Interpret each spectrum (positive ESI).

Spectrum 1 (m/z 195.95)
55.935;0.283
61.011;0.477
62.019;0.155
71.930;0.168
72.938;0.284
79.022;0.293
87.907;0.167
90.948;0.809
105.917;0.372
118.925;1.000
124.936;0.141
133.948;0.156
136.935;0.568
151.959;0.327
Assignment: Reads as inorganic or metal-containing ion. (p = 0.80). Eluted at 93 s.

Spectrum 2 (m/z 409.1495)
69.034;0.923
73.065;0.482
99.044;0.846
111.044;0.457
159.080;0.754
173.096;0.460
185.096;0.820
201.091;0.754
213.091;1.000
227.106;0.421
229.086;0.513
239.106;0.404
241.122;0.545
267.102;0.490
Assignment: Small ions: 99.044 C5H7O2+, 73.065 C4H9O+, 69.034 C4H5O+. Eluted at 107 s.

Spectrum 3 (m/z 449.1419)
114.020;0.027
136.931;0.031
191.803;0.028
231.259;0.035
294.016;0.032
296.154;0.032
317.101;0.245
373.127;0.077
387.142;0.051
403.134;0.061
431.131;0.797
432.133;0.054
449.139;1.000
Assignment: No confident match or formula. Eluted at 92 s.

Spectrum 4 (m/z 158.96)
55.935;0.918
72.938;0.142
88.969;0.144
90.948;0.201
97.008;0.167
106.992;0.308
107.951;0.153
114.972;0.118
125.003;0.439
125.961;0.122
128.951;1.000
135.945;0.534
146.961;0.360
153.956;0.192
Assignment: Reads as inorganic or metal-containing ion. (p = 0.80). Eluted at 90 s.

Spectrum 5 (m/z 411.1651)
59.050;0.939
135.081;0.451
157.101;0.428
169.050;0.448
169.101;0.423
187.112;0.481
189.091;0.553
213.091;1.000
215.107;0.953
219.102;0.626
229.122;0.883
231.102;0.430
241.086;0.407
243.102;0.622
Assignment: Small ions: 157.101 C12H13+, 135.081 C9H11O+, 59.050 C3H7O+. Eluted at 112 s.

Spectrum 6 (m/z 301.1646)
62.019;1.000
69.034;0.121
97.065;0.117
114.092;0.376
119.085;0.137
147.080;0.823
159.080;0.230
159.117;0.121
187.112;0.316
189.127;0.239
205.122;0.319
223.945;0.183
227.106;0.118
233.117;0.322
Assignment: Small ions: 119.085 C9H11+, 114.092 C6H12NO+, 69.034 C4H5O+. Eluted at 97 s.

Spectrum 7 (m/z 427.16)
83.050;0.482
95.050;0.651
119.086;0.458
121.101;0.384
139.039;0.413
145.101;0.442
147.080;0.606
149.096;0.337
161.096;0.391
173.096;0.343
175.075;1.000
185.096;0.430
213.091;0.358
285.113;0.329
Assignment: Small ions: 119.086 C9H11+, 95.050 C6H7O+, 83.050 C5H7O+. Eluted at 106 s.

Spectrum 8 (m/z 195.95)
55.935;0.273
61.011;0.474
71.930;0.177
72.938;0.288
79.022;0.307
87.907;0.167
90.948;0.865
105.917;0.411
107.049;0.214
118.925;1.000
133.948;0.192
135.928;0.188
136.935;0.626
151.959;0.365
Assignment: Reads as inorganic or metal-containing ion. (p = 0.80). Eluted at 111 s.

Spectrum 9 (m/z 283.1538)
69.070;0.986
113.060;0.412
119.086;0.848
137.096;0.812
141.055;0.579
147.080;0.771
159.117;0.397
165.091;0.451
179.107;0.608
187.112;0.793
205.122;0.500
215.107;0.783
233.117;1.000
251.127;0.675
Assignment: Small ions: 137.096 C9H13O+, 119.086 C9H11+, 69.070 C5H9+. Eluted at 94 s.

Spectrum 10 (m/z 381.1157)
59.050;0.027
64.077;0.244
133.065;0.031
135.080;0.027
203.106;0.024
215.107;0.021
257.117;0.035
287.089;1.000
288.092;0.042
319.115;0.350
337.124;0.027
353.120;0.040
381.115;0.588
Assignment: No annotation. Eluted at 91 s.

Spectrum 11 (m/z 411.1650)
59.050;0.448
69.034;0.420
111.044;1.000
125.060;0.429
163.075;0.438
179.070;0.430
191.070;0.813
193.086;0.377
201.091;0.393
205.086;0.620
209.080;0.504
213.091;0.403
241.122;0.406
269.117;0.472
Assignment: Small ions: 125.060 C7H9O2+, 111.044 C6H7O2+, 59.050 C3H7O+. Eluted at 98 s.

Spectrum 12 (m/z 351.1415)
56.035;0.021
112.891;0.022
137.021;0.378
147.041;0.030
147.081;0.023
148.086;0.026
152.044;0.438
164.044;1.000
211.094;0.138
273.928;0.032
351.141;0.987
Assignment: No confident match or formula. Eluted at 103 s.

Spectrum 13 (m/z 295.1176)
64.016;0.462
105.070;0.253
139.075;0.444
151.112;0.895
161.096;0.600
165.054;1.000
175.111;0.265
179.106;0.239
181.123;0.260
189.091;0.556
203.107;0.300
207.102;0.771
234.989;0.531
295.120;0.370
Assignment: Small ions: 105.070 C8H9+. Eluted at 91 s.

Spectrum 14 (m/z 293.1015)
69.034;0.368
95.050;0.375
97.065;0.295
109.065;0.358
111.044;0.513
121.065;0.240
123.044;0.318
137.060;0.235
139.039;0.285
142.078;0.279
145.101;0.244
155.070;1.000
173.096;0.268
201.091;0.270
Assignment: Small ions: 111.044 C6H7O2+, 95.050 C6H7O+, 69.034 C4H5O+. Eluted at 92 s.

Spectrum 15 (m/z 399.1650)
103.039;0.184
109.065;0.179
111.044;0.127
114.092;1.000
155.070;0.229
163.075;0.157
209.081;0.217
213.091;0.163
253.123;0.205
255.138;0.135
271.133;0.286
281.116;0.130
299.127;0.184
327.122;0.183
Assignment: Small ions: 114.092 C6H12NO+, 109.065 C7H9O+, 103.039 C4H7O3+. Eluted at 97 s.

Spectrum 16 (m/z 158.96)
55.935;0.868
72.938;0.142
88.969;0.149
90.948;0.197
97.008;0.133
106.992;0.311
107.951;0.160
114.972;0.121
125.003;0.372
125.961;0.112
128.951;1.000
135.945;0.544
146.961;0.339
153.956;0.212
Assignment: Reads as inorganic or metal-containing ion. (p = 0.80). Eluted at 94 s.

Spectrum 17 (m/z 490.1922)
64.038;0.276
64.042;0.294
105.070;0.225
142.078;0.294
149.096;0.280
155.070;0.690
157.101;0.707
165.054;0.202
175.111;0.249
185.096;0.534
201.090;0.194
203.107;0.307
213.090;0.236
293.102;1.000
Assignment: Small ions: 157.101 C12H13+, 155.070 C8H11O3+, 105.070 C8H9+. Eluted at 98 s.

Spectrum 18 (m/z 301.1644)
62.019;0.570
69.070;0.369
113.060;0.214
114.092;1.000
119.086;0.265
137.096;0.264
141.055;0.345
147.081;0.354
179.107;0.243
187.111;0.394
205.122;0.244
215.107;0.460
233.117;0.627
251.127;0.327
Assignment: Small ions: 141.055 C7H9O3+, 114.092 C6H12NO+, 69.070 C5H9+. Eluted at 94 s.

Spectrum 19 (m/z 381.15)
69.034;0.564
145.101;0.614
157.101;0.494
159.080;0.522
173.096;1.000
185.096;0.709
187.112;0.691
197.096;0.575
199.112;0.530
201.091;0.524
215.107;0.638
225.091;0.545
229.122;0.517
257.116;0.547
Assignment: Small ions: 157.101 C12H13+, 145.101 C11H13+, 69.034 C4H5O+. Eluted at 107 s.

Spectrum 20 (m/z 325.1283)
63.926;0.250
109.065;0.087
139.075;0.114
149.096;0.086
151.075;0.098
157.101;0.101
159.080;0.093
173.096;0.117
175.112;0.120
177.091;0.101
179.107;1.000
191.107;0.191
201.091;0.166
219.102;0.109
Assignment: Small ions: 157.101 C12H13+, 149.096 C10H13O+, 109.065 C7H9O+. Eluted at 104 s.

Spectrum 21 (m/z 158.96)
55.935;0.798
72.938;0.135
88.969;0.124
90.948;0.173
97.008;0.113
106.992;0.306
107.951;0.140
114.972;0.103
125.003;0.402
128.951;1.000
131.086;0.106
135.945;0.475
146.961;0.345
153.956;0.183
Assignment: Reads as inorganic or metal-containing ion. (p = 0.80). Eluted at 103 s.

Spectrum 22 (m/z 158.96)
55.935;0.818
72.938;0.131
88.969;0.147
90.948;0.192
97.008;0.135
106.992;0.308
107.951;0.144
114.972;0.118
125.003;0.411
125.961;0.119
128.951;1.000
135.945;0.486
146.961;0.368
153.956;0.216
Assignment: Reads as inorganic or metal-containing ion. (p = 0.80). Eluted at 98 s.

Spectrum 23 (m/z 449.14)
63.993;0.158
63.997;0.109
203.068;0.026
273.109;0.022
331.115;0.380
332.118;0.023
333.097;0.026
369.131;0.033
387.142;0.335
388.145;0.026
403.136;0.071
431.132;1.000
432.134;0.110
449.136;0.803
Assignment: No confident match or formula. Eluted at 106 s.

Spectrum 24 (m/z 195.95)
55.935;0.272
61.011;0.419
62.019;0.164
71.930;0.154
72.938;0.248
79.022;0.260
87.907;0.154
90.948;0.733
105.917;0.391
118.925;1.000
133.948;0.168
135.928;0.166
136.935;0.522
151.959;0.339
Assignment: Reads as inorganic or metal-containing ion. (p = 0.80). Eluted at 96 s.

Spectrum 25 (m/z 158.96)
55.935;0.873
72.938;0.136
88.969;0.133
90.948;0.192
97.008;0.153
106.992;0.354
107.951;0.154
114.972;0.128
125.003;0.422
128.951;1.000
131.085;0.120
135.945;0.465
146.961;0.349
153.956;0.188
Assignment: Reads as inorganic or metal-containing ion. (p = 0.80). Eluted at 110 s.

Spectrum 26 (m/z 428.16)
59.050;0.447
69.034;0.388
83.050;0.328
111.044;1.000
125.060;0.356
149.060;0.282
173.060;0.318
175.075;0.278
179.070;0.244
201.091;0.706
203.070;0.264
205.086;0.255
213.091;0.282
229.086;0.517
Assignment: Small ions: 111.044 C6H7O2+, 69.034 C4H5O+, 59.050 C3H7O+. Eluted at 89 s.

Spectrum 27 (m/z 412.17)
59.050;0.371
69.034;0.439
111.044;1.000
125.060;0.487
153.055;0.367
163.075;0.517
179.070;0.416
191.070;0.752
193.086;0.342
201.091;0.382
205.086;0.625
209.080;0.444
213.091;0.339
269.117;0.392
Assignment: Small ions: 125.060 C7H9O2+, 111.044 C6H7O2+, 69.034 C4H5O+. Eluted at 99 s.

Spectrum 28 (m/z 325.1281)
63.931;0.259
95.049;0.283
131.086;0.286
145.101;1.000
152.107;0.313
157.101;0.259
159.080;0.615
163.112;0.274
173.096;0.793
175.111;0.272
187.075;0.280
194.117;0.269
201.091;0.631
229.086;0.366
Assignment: Small ions: 145.101 C11H13+, 131.086 C10H11+, 95.049 C6H7O+. Eluted at 110 s.

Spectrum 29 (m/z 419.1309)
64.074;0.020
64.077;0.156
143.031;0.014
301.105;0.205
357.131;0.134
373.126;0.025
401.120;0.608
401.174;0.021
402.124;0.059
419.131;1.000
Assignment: No confident match or formula. Eluted at 114 s.

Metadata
Species: Euphorbiaceae
Instrument: Q-Exactive Plus
Preparation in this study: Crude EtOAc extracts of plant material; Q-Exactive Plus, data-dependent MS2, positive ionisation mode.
Setting: New Caledonia
Method: Q-Exactive Plus, ddMS2, positive mode
Extract: ethyl acetate
Material: plant crude extract
Dataset: New Caledonian Euphorbiaceae part1
Repository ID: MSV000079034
